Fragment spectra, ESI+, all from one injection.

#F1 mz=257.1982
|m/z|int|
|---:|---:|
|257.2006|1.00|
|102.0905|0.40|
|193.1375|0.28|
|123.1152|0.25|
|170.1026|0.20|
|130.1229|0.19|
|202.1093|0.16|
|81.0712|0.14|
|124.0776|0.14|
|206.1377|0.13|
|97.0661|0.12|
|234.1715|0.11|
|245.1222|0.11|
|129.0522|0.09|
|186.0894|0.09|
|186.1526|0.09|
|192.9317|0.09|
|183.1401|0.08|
Fragments with one fitting formula: 130.1229 C7H16NO+. Elutes at 140 s.

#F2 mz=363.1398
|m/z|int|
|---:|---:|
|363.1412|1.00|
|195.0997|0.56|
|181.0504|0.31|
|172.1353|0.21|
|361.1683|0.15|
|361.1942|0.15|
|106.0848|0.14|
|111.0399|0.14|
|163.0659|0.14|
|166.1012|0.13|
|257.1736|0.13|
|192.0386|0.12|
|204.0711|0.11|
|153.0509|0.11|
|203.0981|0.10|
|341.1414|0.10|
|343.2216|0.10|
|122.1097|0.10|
Ion formula probably C17H24NaO7+. This ion alone may not settle the call. Elutes at 183 s.

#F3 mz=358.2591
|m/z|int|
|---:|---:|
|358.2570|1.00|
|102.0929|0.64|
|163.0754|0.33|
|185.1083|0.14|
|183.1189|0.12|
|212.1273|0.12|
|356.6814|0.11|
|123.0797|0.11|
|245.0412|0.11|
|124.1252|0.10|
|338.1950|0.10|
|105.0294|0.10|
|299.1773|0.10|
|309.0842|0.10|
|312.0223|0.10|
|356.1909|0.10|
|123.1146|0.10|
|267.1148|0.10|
No annotation. Elutes at 198 s.

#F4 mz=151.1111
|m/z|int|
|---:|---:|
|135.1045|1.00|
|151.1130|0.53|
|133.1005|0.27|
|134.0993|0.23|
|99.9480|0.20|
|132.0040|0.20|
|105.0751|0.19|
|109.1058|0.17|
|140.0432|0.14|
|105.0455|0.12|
Ion formula probably C10H15O+. Elutes at 218 s.

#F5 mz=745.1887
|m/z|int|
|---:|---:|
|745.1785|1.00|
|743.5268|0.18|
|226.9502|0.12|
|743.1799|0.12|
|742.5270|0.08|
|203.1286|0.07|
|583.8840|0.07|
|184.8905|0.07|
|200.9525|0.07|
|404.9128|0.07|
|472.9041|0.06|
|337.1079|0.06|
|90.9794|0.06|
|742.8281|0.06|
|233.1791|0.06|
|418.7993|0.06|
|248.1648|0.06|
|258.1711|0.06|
No confident match or formula. Elutes at 494 s.

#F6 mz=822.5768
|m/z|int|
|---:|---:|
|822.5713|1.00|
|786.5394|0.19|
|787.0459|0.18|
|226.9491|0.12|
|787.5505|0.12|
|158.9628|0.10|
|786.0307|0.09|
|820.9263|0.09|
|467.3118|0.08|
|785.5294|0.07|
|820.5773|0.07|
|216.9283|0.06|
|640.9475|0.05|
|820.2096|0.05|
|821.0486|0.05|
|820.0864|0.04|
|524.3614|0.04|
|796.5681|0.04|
Not annotated. Elutes at 518 s.

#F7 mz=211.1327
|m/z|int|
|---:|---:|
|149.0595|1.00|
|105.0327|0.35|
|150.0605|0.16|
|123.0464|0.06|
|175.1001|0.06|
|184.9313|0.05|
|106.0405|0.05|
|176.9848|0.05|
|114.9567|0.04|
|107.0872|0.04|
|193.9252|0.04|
Ion formula probably C12H19O3+. This spectrum alone may not be enough to confirm it. Estimated probability 0.84. Elutes at 725 s.

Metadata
Organism: Homo sapiens
Mass spectrometer: maXis
Sample metadata: material: feces
Project: Danone fermentation study
Tags: fecal, fermentation, fermented foods
MassIVE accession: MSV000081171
